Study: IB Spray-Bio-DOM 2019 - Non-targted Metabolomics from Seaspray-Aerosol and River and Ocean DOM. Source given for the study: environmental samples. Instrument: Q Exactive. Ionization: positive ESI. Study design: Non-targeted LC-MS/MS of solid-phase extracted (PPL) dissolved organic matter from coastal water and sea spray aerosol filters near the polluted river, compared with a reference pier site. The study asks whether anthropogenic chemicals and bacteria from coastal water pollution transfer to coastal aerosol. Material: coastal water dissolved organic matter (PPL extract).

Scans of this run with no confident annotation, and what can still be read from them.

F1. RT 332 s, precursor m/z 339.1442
Mz 119.0856 | intensity 22 | assignment C9H11+
Mz 145.1012 | intensity 24 | assignment C11H13+
Mz 159.0804 | intensity 21 | assignment C11H11O+
Mz 159.1169 | intensity 23 | assignment C12H15+
Mz 161.0961 | intensity 23 | assignment C11H13O+
Mz 164.0706 | intensity 100
Mz 173.0961 | intensity 37 | assignment C12H13O+
Mz 182.0813 | intensity 67
Mz 187.1116 | intensity 28 | assignment C13H15O+
Mz 191.1066 | intensity 21 | assignment C12H15O2+
Mz 201.0910 | intensity 27 | assignment C13H13O2+
Mz 205.1223 | intensity 21 | assignment C13H17O2+
Mz 215.1069 | intensity 35 | assignment C14H15O2+
Mz 219.1014 | intensity 31 | assignment C13H15O3+
Mz 229.1221 | intensity 26 | assignment C15H17O2+
Mz 233.1166 | intensity 32 | assignment C14H17O3+
Mz 243.1016 | intensity 25 | assignment C15H15O3+ (loss of C2H8O4)
Mz 247.1326 | intensity 26 | assignment C15H19O3+ (loss of C2H4O4)
Mz 257.1175 | intensity 21 | assignment C16H17O3+ (loss of CH6O4)
Mz 261.1126 | intensity 35 | assignment C15H17O4+ (loss of C2H6O3)
Mz 275.1281 | intensity 41 | assignment C16H19O4+ (loss of CH2O2 + H2O)
Mz 279.1240 | intensity 21
Mz 293.1387 | intensity 32 | assignment C16H21O5+ (loss of CH2O2)
Mz 303.1228 | intensity 29 | assignment C17H19O5+ (loss of 2 H2O)
Mz 303.1592 | intensity 32
Mz 321.1337 | intensity 42 | assignment C17H21O6+ (loss of H2O)
Mz 321.1699 | intensity 26
Mz 339.1439 | intensity 48 | assignment C17H23O7+ precursor
ID: Ion C17H23O7+, likely [M+H]+ of C17H22O7; structure open. Confidence 0.80.

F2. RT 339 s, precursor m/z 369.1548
Mz 95.0491 | intensity 16 | assignment C6H7O+
Mz 107.0856 | intensity 15 | assignment C8H11+
Mz 109.0649 | intensity 15 | assignment C7H9O+
Mz 119.0856 | intensity 18 | assignment C9H11+
Mz 133.1012 | intensity 16 | assignment C10H13+
Mz 135.0804 | intensity 18 | assignment C9H11O+
Mz 161.0963 | intensity 18 | assignment C11H13O+
Mz 173.0961 | intensity 17 | assignment C12H13O+
Mz 173.1326 | intensity 16 | assignment C13H17+
Mz 180.0656 | intensity 100
Mz 185.0964 | intensity 16 | assignment C13H13O+
Mz 187.1120 | intensity 16 | assignment C13H15O+
Mz 189.0911 | intensity 23 | assignment C12H13O2+
Mz 199.1117 | intensity 18 | assignment C14H15O+
Mz 203.1066 | intensity 27 | assignment C13H15O2+
Mz 212.0919 | intensity 65
Mz 217.1223 | intensity 19 | assignment C14H17O2+
Mz 227.1072 | intensity 18 | assignment C15H15O2+
Mz 231.1015 | intensity 20 | assignment C14H15O3+
Mz 245.1172 | intensity 32 | assignment C15H17O3+
Mz 259.1338 | intensity 20 | assignment C16H19O3+
Mz 273.1129 | intensity 26 | assignment C16H17O4+ (loss of C2H8O4)
Mz 287.1284 | intensity 21 | assignment C17H19O4+ (loss of CH6O4)
Mz 291.1237 | intensity 25 | assignment C16H19O5+ (loss of C2H6O3)
Mz 305.1393 | intensity 33 | assignment C17H21O5+ (loss of CH2O2 + H2O)
Mz 323.1501 | intensity 15 | assignment C17H23O6+ (loss of CH2O2)
Mz 333.1340 | intensity 22 | assignment C18H21O6+ (loss of 2 H2O)
Mz 351.1451 | intensity 29 | assignment C18H23O7+ (loss of H2O)
ID: Ion C18H25O8+, likely [M+H]+ of C18H24O8; structure open. Confidence 0.78.

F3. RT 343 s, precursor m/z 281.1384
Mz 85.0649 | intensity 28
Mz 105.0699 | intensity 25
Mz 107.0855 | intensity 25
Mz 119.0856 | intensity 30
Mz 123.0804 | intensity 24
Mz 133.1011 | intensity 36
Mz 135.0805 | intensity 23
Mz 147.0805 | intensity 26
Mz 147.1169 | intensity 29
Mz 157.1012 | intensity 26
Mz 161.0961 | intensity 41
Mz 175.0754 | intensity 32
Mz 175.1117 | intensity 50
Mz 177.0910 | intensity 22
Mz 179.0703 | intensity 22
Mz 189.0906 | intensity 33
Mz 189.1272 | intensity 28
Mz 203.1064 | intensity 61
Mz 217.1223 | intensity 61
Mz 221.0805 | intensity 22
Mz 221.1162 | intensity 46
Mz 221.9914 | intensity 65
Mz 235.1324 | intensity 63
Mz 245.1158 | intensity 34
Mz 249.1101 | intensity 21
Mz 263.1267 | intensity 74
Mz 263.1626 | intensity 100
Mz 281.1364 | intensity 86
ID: Precursor loses H2O to 263.1267, CH2O2 to 235.1324, C2H4O2 to 221.1162, CH2O2 + H2O to 217.1223. Low-mass fragments fit 157.1012 C12H13+, 147.1169 C11H15+, 135.0805 C9H11O+, 133.1011 C10H13+, 123.0804 C8H11O+, 119.0856 C9H11+, 107.0855 C8H11+, 105.0699 C8H9+, 85.0649 C5H9O+.

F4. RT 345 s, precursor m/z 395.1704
Mz 95.0491 | intensity 13 | assignment C6H7O+
Mz 96.0808 | intensity 100
Mz 97.0841 | intensity 44
Mz 109.0649 | intensity 14 | assignment C7H9O+
Mz 157.1012 | intensity 16 | assignment C12H13+
Mz 171.1169 | intensity 13 | assignment C13H15+
Mz 173.0961 | intensity 14 | assignment C12H13O+
Mz 185.0961 | intensity 14 | assignment C13H13O+
Mz 201.0908 | intensity 13 | assignment C13H13O2+
Mz 211.1124 | intensity 13 | assignment C15H15O+
Mz 215.1069 | intensity 16 | assignment C14H15O2+
Mz 225.1278 | intensity 13 | assignment C16H17O+
Mz 229.1221 | intensity 18 | assignment C15H17O2+
Mz 243.1381 | intensity 18 | assignment C16H19O2+
Mz 253.1232 | intensity 13 | assignment C17H17O2+
Mz 257.1176 | intensity 21 | assignment C16H17O3+
Mz 271.1331 | intensity 23 | assignment C17H19O3+
Mz 285.1490 | intensity 19 | assignment C18H21O3+
Mz 289.1439 | intensity 15 | assignment C17H21O4+
Mz 299.1277 | intensity 19 | assignment C18H19O4+ (loss of C2H8O4)
Mz 313.1436 | intensity 24 | assignment C19H21O4+ (loss of CH6O4)
Mz 317.1391 | intensity 21 | assignment C18H21O5+ (loss of C2H6O3)
Mz 331.1544 | intensity 26 | assignment C19H23O5+ (loss of CH2O2 + H2O)
Mz 335.1505 | intensity 13
Mz 349.1660 | intensity 15 | assignment C19H25O6+ (loss of CH2O2)
Mz 359.1494 | intensity 24 | assignment C20H23O6+ (loss of 2 H2O)
Mz 377.1603 | intensity 33 | assignment C20H25O7+ (loss of H2O)
Mz 395.1728 | intensity 27 | assignment C20H27O8+ precursor
ID: Ion C20H27O8+, likely [M+H]+ of C20H26O8; structure open. Confidence 0.94.

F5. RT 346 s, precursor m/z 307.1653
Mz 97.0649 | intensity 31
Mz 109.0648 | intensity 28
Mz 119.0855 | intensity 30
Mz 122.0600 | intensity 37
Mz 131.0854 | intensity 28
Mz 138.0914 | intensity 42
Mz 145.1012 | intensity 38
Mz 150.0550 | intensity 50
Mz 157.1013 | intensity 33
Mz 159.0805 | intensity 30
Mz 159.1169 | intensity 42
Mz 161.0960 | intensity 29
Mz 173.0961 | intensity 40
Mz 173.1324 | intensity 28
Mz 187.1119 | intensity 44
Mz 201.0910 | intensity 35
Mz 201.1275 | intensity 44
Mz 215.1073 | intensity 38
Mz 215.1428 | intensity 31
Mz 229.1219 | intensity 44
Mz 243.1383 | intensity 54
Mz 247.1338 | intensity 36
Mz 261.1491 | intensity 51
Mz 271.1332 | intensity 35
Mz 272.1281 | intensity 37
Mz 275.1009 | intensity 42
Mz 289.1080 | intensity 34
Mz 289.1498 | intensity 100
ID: Precursor loses H2O + NH3 to 272.1281. Low-mass fragments fit 173.1324 C13H17+, 159.1169 C12H15+, 157.1013 C12H13+, 145.1012 C11H13+, 138.0914 C8H12NO+, 131.0854 C10H11+, 122.0600 C7H8NO+, 119.0855 C9H11+, 109.0648 C7H9O+, 97.0649 C6H9O+.

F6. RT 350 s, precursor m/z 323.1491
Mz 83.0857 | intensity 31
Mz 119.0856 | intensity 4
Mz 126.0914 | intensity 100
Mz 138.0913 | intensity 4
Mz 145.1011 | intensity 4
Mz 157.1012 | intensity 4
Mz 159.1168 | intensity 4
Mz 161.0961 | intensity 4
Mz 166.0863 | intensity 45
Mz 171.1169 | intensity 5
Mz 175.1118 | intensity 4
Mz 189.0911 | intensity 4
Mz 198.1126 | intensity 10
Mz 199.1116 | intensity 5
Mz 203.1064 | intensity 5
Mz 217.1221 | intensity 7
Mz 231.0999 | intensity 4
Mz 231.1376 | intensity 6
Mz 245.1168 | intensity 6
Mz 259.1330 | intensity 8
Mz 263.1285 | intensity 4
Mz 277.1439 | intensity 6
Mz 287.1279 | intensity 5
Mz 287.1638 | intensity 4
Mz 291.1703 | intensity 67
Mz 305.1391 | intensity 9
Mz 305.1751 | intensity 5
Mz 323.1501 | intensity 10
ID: Ion C17H23O6+, likely [M+H]+ of C17H22O6; structure open. Much of the strong signal is not assigned to this ion.

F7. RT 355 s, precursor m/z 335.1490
Mz 109.0648 | intensity 21 | assignment C7H9O+
Mz 119.0856 | intensity 20 | assignment C9H11+
Mz 143.0857 | intensity 20 | assignment C11H11+
Mz 145.1012 | intensity 21 | assignment C11H13+
Mz 157.1013 | intensity 25 | assignment C12H13+
Mz 159.1168 | intensity 21 | assignment C12H15+
Mz 171.1168 | intensity 24 | assignment C13H15+
Mz 173.0963 | intensity 24 | assignment C12H13O+
Mz 183.1169 | intensity 21 | assignment C14H15+
Mz 187.1118 | intensity 27 | assignment C13H15O+
Mz 201.0904 | intensity 21 | assignment C13H13O2+
Mz 201.1271 | intensity 22 | assignment C14H17O+
Mz 211.1123 | intensity 23 | assignment C15H15O+
Mz 215.1060 | intensity 26 | assignment C14H15O2+
Mz 229.1202 | intensity 32
Mz 243.1385 | intensity 33 | assignment C16H19O2+ (loss of C2H4O4)
Mz 257.1305 | intensity 91
Mz 271.1333 | intensity 44 | assignment C17H19O3+ (loss of CH2O2 + H2O)
Mz 271.1693 | intensity 26
Mz 275.1298 | intensity 23
Mz 285.1237 | intensity 100
Mz 289.1439 | intensity 46 | assignment C17H21O4+ (loss of CH2O2)
Mz 299.1281 | intensity 25 | assignment C18H19O4+ (loss of 2 H2O)
Mz 299.1646 | intensity 28
Mz 303.1341 | intensity 78
Mz 317.1392 | intensity 54 | assignment C18H21O5+ (loss of H2O)
Mz 317.1758 | intensity 38
Mz 335.1501 | intensity 83 | assignment C18H23O6+ precursor
ID: Ion C18H23O6+, likely [M+H]+ of C18H22O6; structure open. Confidence 0.71.

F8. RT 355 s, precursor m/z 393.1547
Mz 109.0649 | intensity 30 | assignment C7H9O+
Mz 157.1014 | intensity 33 | assignment C12H13+
Mz 171.1167 | intensity 32 | assignment C13H15+
Mz 199.1120 | intensity 31 | assignment C14H15O+
Mz 213.0913 | intensity 30 | assignment C14H13O2+
Mz 213.1273 | intensity 32 | assignment C15H17O+
Mz 215.1066 | intensity 32 | assignment C14H15O2+
Mz 227.1069 | intensity 37 | assignment C15H15O2+
Mz 241.1224 | intensity 43 | assignment C16H17O2+
Mz 255.1019 | intensity 32 | assignment C16H15O3+
Mz 255.1382 | intensity 40 | assignment C17H19O2+
Mz 269.1176 | intensity 35 | assignment C17H17O3+
Mz 283.1332 | intensity 35 | assignment C18H19O3+
Mz 287.1290 | intensity 35 | assignment C17H19O4+
Mz 297.1122 | intensity 32 | assignment C18H17O4+ (loss of C2H8O4)
Mz 297.1485 | intensity 30 | assignment C19H21O3+ (loss of CH4O5)
Mz 301.1443 | intensity 37 | assignment C18H21O4+ (loss of C2H4O4)
Mz 311.1648 | intensity 33
Mz 315.1237 | intensity 47 | assignment C18H19O5+ (loss of C2H6O3)
Mz 315.1604 | intensity 33 | assignment C19H23O4+ (loss of CH2O4)
Mz 329.1390 | intensity 45 | assignment C19H21O5+ (loss of CH2O2 + H2O)
Mz 329.1756 | intensity 41
Mz 347.1500 | intensity 45 | assignment C19H23O6+ (loss of CH2O2)
Mz 357.1702 | intensity 43
Mz 361.1311 | intensity 33
Mz 375.1442 | intensity 56 | assignment C20H23O7+ (loss of H2O)
Mz 375.1821 | intensity 51
Mz 393.1552 | intensity 100 | assignment C20H25O8+ precursor
ID: Ion C20H25O8+, likely [M+H]+ of C20H24O8; structure open. Confidence 0.86.

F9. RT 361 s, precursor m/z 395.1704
Mz 109.0649 | intensity 14 | assignment C7H9O+
Mz 135.0805 | intensity 15 | assignment C9H11O+
Mz 157.1014 | intensity 18 | assignment C12H13+
Mz 161.0960 | intensity 14 | assignment C11H13O+
Mz 164.0706 | intensity 100
Mz 173.0961 | intensity 15 | assignment C12H13O+
Mz 187.1118 | intensity 14 | assignment C13H15O+
Mz 196.0969 | intensity 86
Mz 203.1065 | intensity 15 | assignment C13H15O2+
Mz 215.1067 | intensity 18 | assignment C14H15O2+
Mz 229.1221 | intensity 20 | assignment C15H17O2+
Mz 243.1379 | intensity 15 | assignment C16H19O2+
Mz 253.1225 | intensity 15 | assignment C17H17O2+
Mz 257.1174 | intensity 17 | assignment C16H17O3+
Mz 271.1333 | intensity 22 | assignment C17H19O3+
Mz 285.1487 | intensity 23 | assignment C18H21O3+
Mz 289.1435 | intensity 16 | assignment C17H21O4+
Mz 299.1278 | intensity 19 | assignment C18H19O4+ (loss of C2H8O4)
Mz 313.1436 | intensity 21 | assignment C19H21O4+ (loss of CH6O4)
Mz 317.1389 | intensity 26 | assignment C18H21O5+ (loss of C2H6O3)
Mz 331.1545 | intensity 28 | assignment C19H23O5+ (loss of CH2O2 + H2O)
Mz 335.1528 | intensity 16
Mz 345.1346 | intensity 14 | assignment C19H21O6+ (loss of CH6O2)
Mz 349.1650 | intensity 17 | assignment C19H25O6+ (loss of CH2O2)
Mz 359.1489 | intensity 25 | assignment C20H23O6+ (loss of 2 H2O)
Mz 363.1527 | intensity 27
Mz 377.1598 | intensity 30 | assignment C20H25O7+ (loss of H2O)
Mz 395.1707 | intensity 35 | assignment C20H27O8+ precursor
ID: Ion C20H27O8+, likely [M+H]+ of C20H26O8; structure open. Confidence 0.97.

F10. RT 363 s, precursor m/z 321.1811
Mz 83.0856 | intensity 20 | assignment C6H11+
Mz 108.0808 | intensity 59 | assignment C7H10N+
Mz 126.0913 | intensity 42 | assignment C7H12NO+
Mz 136.0757 | intensity 18 | assignment C8H10NO+
Mz 145.1010 | intensity 15 | assignment C11H13+
Mz 150.0914 | intensity 80 | assignment C9H12NO+
Mz 159.1168 | intensity 15 | assignment C12H15+
Mz 168.1019 | intensity 100 | assignment C9H14NO2+
Mz 171.1166 | intensity 16 | assignment C13H15+
Mz 173.0959 | intensity 16 | assignment C12H13O+
Mz 178.0862 | intensity 60 | assignment C10H12NO2+
Mz 187.1118 | intensity 15 | assignment C13H15O+
Mz 196.0970 | intensity 28 | assignment C10H14NO3+
Mz 215.1066 | intensity 20 | assignment C14H15O2+
Mz 215.1274 | intensity 16 | assignment C11H19O4+
Mz 229.0971 | intensity 62
Mz 229.1222 | intensity 19 | assignment C15H17O2+ (loss of C2H8N2O2)
Mz 243.1380 | intensity 17 | assignment C16H19O2+ (loss of CH6N2O2)
Mz 247.1093 | intensity 46
Mz 257.1178 | intensity 15 | assignment C16H17O3+ (loss of CH8N2O)
Mz 257.1537 | intensity 24
Mz 271.1059 | intensity 15
Mz 275.1281 | intensity 14 | assignment C16H19O4+ (loss of CH6N2)
Mz 275.1726 | intensity 38
Mz 285.1497 | intensity 20
Mz 289.1187 | intensity 50
Mz 303.1244 | intensity 17
Mz 303.1645 | intensity 46
ID: Ion formula probably C17H25N2O4+. A better scan would help confirm this. Confidence 0.76.

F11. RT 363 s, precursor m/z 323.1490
Mz 107.0856 | intensity 19 | assignment C8H11+
Mz 113.0597 | intensity 27 | assignment C6H9O2+
Mz 119.0856 | intensity 20 | assignment C9H11+
Mz 131.0703 | intensity 100 | assignment C6H11O3+
Mz 145.1013 | intensity 20 | assignment C11H13+
Mz 155.1066 | intensity 38 | assignment C9H15O2+
Mz 157.1012 | intensity 26 | assignment C12H13+
Mz 159.1169 | intensity 21 | assignment C12H15+
Mz 161.0961 | intensity 22 | assignment C11H13O+
Mz 171.1168 | intensity 25 | assignment C13H15+
Mz 173.0961 | intensity 20 | assignment C12H13O+
Mz 175.1116 | intensity 22 | assignment C12H15O+
Mz 185.0963 | intensity 19 | assignment C13H13O+
Mz 189.0907 | intensity 23 | assignment C12H13O2+
Mz 199.1119 | intensity 26 | assignment C14H15O+
Mz 203.1066 | intensity 28 | assignment C13H15O2+
Mz 217.1223 | intensity 35 | assignment C14H17O2+
Mz 231.1019 | intensity 22 | assignment C14H15O3+ (loss of C3H8O3)
Mz 231.1379 | intensity 33 | assignment C15H19O2+ (loss of C2H4O4)
Mz 245.1176 | intensity 37 | assignment C15H17O3+ (loss of C2H6O3)
Mz 259.1331 | intensity 40 | assignment C16H19O3+ (loss of CH2O2 + H2O)
Mz 263.1284 | intensity 24 | assignment C15H19O4+ (loss of C2H4O2)
Mz 277.1504 | intensity 42
Mz 287.1279 | intensity 25 | assignment C17H19O4+ (loss of 2 H2O)
Mz 287.1642 | intensity 28
Mz 305.1418 | intensity 53
Mz 305.1756 | intensity 28
Mz 323.1498 | intensity 59 | assignment C17H23O6+ precursor
ID: Ion C17H23O6+, likely [M+H]+ of C17H22O6; structure open. Confidence 0.87.

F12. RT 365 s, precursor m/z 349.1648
Mz 95.0492 | intensity 23 | assignment C6H7O+
Mz 107.0855 | intensity 22 | assignment C8H11+
Mz 119.0856 | intensity 21 | assignment C9H11+
Mz 145.1012 | intensity 23 | assignment C11H13+
Mz 157.1013 | intensity 29 | assignment C12H13+
Mz 164.0706 | intensity 100
Mz 171.1167 | intensity 24 | assignment C13H15+
Mz 173.0959 | intensity 22 | assignment C12H13O+
Mz 183.1167 | intensity 23 | assignment C14H15+
Mz 196.0969 | intensity 58
Mz 197.1324 | intensity 23 | assignment C15H17+
Mz 201.0908 | intensity 25 | assignment C13H13O2+
Mz 211.1123 | intensity 23 | assignment C15H15O+
Mz 215.1066 | intensity 27 | assignment C14H15O2+
Mz 225.1276 | intensity 24 | assignment C16H17O+
Mz 229.1220 | intensity 27 | assignment C15H17O2+
Mz 243.1008 | intensity 24 | assignment C15H15O3+
Mz 243.1380 | intensity 34 | assignment C16H19O2+
Mz 257.1538 | intensity 35 | assignment C17H21O2+ (loss of C2H4O4)
Mz 271.1333 | intensity 32 | assignment C17H19O3+ (loss of C2H6O3)
Mz 285.1490 | intensity 56 | assignment C18H21O3+ (loss of CH2O2 + H2O)
Mz 289.1441 | intensity 29 | assignment C17H21O4+ (loss of C2H4O2)
Mz 303.1598 | intensity 52 | assignment C18H23O4+ (loss of CH2O2)
Mz 313.1435 | intensity 31 | assignment C19H21O4+ (loss of 2 H2O)
Mz 317.1472 | intensity 28
Mz 331.1547 | intensity 71 | assignment C19H23O5+ (loss of H2O)
Mz 331.1920 | intensity 25
Mz 349.1656 | intensity 85 | assignment C19H25O6+ precursor
ID: Ion C19H25O6+, likely [M+H]+ of C19H24O6; structure open. Confidence 0.87.

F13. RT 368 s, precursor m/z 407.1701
Mz 107.0856 | intensity 27 | assignment C8H11+
Mz 109.0649 | intensity 31 | assignment C7H9O+
Mz 119.0856 | intensity 27 | assignment C9H11+
Mz 145.1013 | intensity 30 | assignment C11H13+
Mz 157.1010 | intensity 29 | assignment C12H13+
Mz 159.0805 | intensity 27 | assignment C11H11O+
Mz 171.1168 | intensity 28 | assignment C13H15+
Mz 173.0959 | intensity 28 | assignment C12H13O+
Mz 199.1118 | intensity 27 | assignment C14H15O+
Mz 213.1276 | intensity 29 | assignment C15H17O+
Mz 227.1071 | intensity 33 | assignment C15H15O2+
Mz 241.1219 | intensity 35 | assignment C16H17O2+
Mz 255.1385 | intensity 31 | assignment C17H19O2+
Mz 269.1174 | intensity 32 | assignment C17H17O3+
Mz 283.1333 | intensity 40 | assignment C18H19O3+
Mz 297.1490 | intensity 32 | assignment C19H21O3+
Mz 298.2016 | intensity 38
Mz 301.1440 | intensity 32 | assignment C18H21O4+
Mz 311.1284 | intensity 31 | assignment C19H19O4+ (loss of C2H8O4)
Mz 315.1596 | intensity 27 | assignment C19H23O4+ (loss of C2H4O4)
Mz 325.1435 | intensity 31 | assignment C20H21O4+ (loss of CH6O4)
Mz 329.1389 | intensity 39 | assignment C19H21O5+ (loss of C2H6O3)
Mz 343.1542 | intensity 51 | assignment C20H23O5+ (loss of CH2O2 + H2O)
Mz 343.1916 | intensity 27
Mz 361.1656 | intensity 38 | assignment C20H25O6+ (loss of CH2O2)
Mz 371.1485 | intensity 35 | assignment C21H23O6+ (loss of 2 H2O)
Mz 389.1560 | intensity 54
Mz 407.1698 | intensity 100 | assignment C21H27O8+ precursor
ID: Ion C21H27O8+, likely [M+H]+ of C21H26O8; structure open. Confidence 0.74.

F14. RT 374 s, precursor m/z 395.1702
Mz 107.0855 | intensity 42 | assignment C8H11+
Mz 109.0648 | intensity 40 | assignment C7H9O+
Mz 157.1011 | intensity 41 | assignment C12H13+
Mz 159.1166 | intensity 40 | assignment C12H15+
Mz 171.1168 | intensity 42 | assignment C13H15+
Mz 173.0960 | intensity 45 | assignment C12H13O+
Mz 185.0959 | intensity 39 | assignment C13H13O+
Mz 201.0910 | intensity 45 | assignment C13H13O2+
Mz 211.1121 | intensity 46 | assignment C15H15O+
Mz 215.1070 | intensity 47 | assignment C14H15O2+
Mz 225.1277 | intensity 40 | assignment C16H17O+
Mz 229.1223 | intensity 49 | assignment C15H17O2+
Mz 243.1381 | intensity 49 | assignment C16H19O2+
Mz 257.1175 | intensity 57 | assignment C16H17O3+
Mz 271.1331 | intensity 70 | assignment C17H19O3+
Mz 285.1125 | intensity 42 | assignment C17H17O4+
Mz 285.1488 | intensity 49 | assignment C18H21O3+
Mz 289.1439 | intensity 45 | assignment C17H21O4+
Mz 299.1281 | intensity 62 | assignment C18H19O4+ (loss of C2H8O4)
Mz 313.1438 | intensity 54 | assignment C19H21O4+ (loss of CH6O4)
Mz 317.1388 | intensity 75 | assignment C18H21O5+ (loss of C2H6O3)
Mz 331.1546 | intensity 67 | assignment C19H23O5+ (loss of CH2O2 + H2O)
Mz 345.1336 | intensity 43 | assignment C19H21O6+ (loss of CH6O2)
Mz 349.1648 | intensity 51 | assignment C19H25O6+ (loss of CH2O2)
Mz 359.1485 | intensity 51 | assignment C20H23O6+ (loss of 2 H2O)
Mz 363.1476 | intensity 42
Mz 377.1577 | intensity 76
Mz 395.1719 | intensity 100 | assignment C20H27O8+ precursor
ID: Ion C20H27O8+, likely [M+H]+ of C20H26O8; structure open. Confidence 0.95.

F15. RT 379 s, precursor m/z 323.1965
Mz 83.0857 | intensity 32 | assignment C6H11+
Mz 119.0855 | intensity 6 | assignment C9H11+
Mz 121.0648 | intensity 9 | assignment C8H9O+
Mz 126.0913 | intensity 100 | assignment C7H12NO+
Mz 145.1013 | intensity 6 | assignment C11H13+
Mz 157.1013 | intensity 7 | assignment C12H13+
Mz 161.0962 | intensity 7 | assignment C11H13O+
Mz 166.0863 | intensity 47 | assignment C9H12NO2+
Mz 171.1168 | intensity 7 | assignment C13H15+
Mz 175.1118 | intensity 6 | assignment C12H15O+
Mz 189.0910 | intensity 6 | assignment C12H13O2+
Mz 198.1127 | intensity 9 | assignment C10H16NO3+
Mz 199.1117 | intensity 7 | assignment C14H15O+
Mz 203.1068 | intensity 7 | assignment C13H15O2+
Mz 217.1224 | intensity 11 | assignment C14H17O2+
Mz 231.1378 | intensity 9 | assignment C15H19O2+ (loss of C2H8N2O2)
Mz 235.1327 | intensity 17 | assignment C14H19O3+ (loss of C3H8N2O)
Mz 245.1173 | intensity 10 | assignment C15H17O3+ (loss of C2H10N2O)
Mz 259.1331 | intensity 10 | assignment C16H19O3+ (loss of CH8N2O)
Mz 259.1692 | intensity 6
Mz 263.1274 | intensity 7 | assignment C15H19O4+ (loss of C2H8N2)
Mz 277.0709 | intensity 5
Mz 277.1437 | intensity 8 | assignment C16H21O4+ (loss of CH6N2)
Mz 287.1279 | intensity 6
Mz 287.1640 | intensity 7
Mz 291.1703 | intensity 72 | assignment C16H23N2O3+ (loss of CH4O)
Mz 305.1387 | intensity 11
Mz 305.1750 | intensity 10
ID: Ion formula probably C17H27N2O4+. A better scan would help confirm this. Confidence 0.84.

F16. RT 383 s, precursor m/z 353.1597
Mz 107.0855 | intensity 11 | assignment C8H11+
Mz 109.0647 | intensity 11 | assignment C7H9O+
Mz 119.0855 | intensity 12 | assignment C9H11+
Mz 133.1011 | intensity 11 | assignment C10H13+
Mz 135.0805 | intensity 10 | assignment C9H11O+
Mz 159.0807 | intensity 11 | assignment C11H11O+
Mz 159.1169 | intensity 11 | assignment C12H15+
Mz 164.0706 | intensity 100
Mz 173.0961 | intensity 14 | assignment C12H13O+
Mz 187.1118 | intensity 15 | assignment C13H15O+
Mz 196.0969 | intensity 54
Mz 201.0911 | intensity 12 | assignment C13H13O2+
Mz 215.1067 | intensity 16 | assignment C14H15O2+
Mz 229.1224 | intensity 17 | assignment C15H17O2+
Mz 233.1171 | intensity 10 | assignment C14H17O3+
Mz 243.1017 | intensity 11 | assignment C15H15O3+
Mz 243.1379 | intensity 11 | assignment C16H19O2+
Mz 247.1327 | intensity 14 | assignment C15H19O3+
Mz 257.1174 | intensity 14 | assignment C16H17O3+ (loss of C2H8O4)
Mz 275.1281 | intensity 21 | assignment C16H19O4+ (loss of C2H6O3)
Mz 289.1436 | intensity 19 | assignment C17H21O4+ (loss of CH2O2 + H2O)
Mz 303.1232 | intensity 12 | assignment C17H19O5+ (loss of CH6O2)
Mz 307.1543 | intensity 16 | assignment C17H23O5+ (loss of CH2O2)
Mz 317.1382 | intensity 13 | assignment C18H21O5+ (loss of 2 H2O)
Mz 317.1752 | intensity 11
Mz 321.1342 | intensity 11 | assignment C17H21O6+ (loss of CH4O)
Mz 335.1491 | intensity 21 | assignment C18H23O6+ (loss of H2O)
Mz 353.1582 | intensity 22 | assignment C18H25O7+ precursor
ID: Ion C18H25O7+, likely [M+H]+ of C18H24O7; structure open. A better scan would help confirm this. Confidence 0.84.

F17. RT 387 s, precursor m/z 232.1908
Mz 88.0758 | intensity 57 | assignment C4H10NO+
Mz 104.0342 | intensity 1
Mz 106.0863 | intensity 100 | assignment C4H12NO2+
Mz 109.1012 | intensity 4
Mz 127.1118 | intensity 3
Mz 137.0961 | intensity 5 | assignment C9H13O+ (loss of C3H13NO2)
Mz 155.1066 | intensity 4
Mz 165.0911 | intensity 9
Mz 169.1223 | intensity 2
Mz 171.1380 | intensity 32 | assignment C10H19O2+ (loss of C2H7NO)
Mz 197.1172 | intensity 3
Mz 201.1122 | intensity 1
Mz 214.1801 | intensity 4 | assignment C12H24NO2+ (loss of H2O)
Mz 215.1277 | intensity 2
Mz 232.1898 | intensity 12 | assignment C12H26NO3+ precursor
ID: Tentatively N,N-bis(2-hydroxyethyl)octanamide, CCCCCCCC(=O)N(CCO)CCO (C12H25NO3, [M+H]+). Confidence 0.61.
Structure candidates for C12H25NO3 [M+H]+, most likely first: 61% N,N-bis(2-hydroxyethyl)octanamide, CCCCCCCC(=O)N(CCO)CCO; 39% none of these

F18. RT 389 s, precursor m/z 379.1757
Mz 95.0492 | intensity 16 | assignment C6H7O+
Mz 107.0856 | intensity 15 | assignment C8H11+
Mz 113.0598 | intensity 21 | assignment C6H9O2+
Mz 119.0855 | intensity 15 | assignment C9H11+
Mz 133.1012 | intensity 15 | assignment C10H13+
Mz 157.1010 | intensity 15 | assignment C12H13+
Mz 171.1171 | intensity 15 | assignment C13H15+
Mz 173.0959 | intensity 15 | assignment C12H13O+
Mz 182.1179 | intensity 21
Mz 213.1271 | intensity 17 | assignment C15H17O+
Mz 241.1213 | intensity 20
Mz 255.1115 | intensity 24
Mz 255.1385 | intensity 22 | assignment C17H19O2+
Mz 269.1536 | intensity 17 | assignment C18H21O2+
Mz 273.1489 | intensity 17 | assignment C17H21O3+
Mz 283.1071 | intensity 45
Mz 283.1342 | intensity 15
Mz 287.1374 | intensity 40
Mz 297.1487 | intensity 19 | assignment C19H21O3+ (loss of CH6O4)
Mz 301.1438 | intensity 24 | assignment C18H21O4+ (loss of C2H6O3)
Mz 315.1313 | intensity 24
Mz 315.1602 | intensity 24 | assignment C19H23O4+ (loss of CH2O2 + H2O)
Mz 333.1704 | intensity 19 | assignment C19H25O5+ (loss of CH2O2)
Mz 343.1543 | intensity 23 | assignment C20H23O5+ (loss of 2 H2O)
Mz 347.1582 | intensity 31
Mz 361.1653 | intensity 34 | assignment C20H25O6+ (loss of H2O)
Mz 361.2480 | intensity 100
Mz 379.1756 | intensity 45 | assignment C20H27O7+ precursor
ID: Ion C20H27O7+, likely [M+H]+ of C20H26O7; structure open. Confidence 0.92.

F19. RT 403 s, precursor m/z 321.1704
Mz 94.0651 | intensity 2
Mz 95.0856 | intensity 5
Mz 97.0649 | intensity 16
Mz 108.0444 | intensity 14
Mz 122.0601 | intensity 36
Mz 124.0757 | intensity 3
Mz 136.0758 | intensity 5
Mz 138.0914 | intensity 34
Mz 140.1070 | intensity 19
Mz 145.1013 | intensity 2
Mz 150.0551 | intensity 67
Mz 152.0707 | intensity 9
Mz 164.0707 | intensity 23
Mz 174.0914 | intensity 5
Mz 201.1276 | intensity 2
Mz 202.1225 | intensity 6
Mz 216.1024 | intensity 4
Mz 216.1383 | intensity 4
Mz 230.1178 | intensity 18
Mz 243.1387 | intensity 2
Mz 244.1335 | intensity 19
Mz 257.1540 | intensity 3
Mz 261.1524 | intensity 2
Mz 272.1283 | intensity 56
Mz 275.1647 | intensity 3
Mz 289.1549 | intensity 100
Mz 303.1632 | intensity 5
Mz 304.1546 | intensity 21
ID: Probably not a sample metabolite as such: calcium adduct ion, CaC12H29N2O5+. Confidence 0.59.
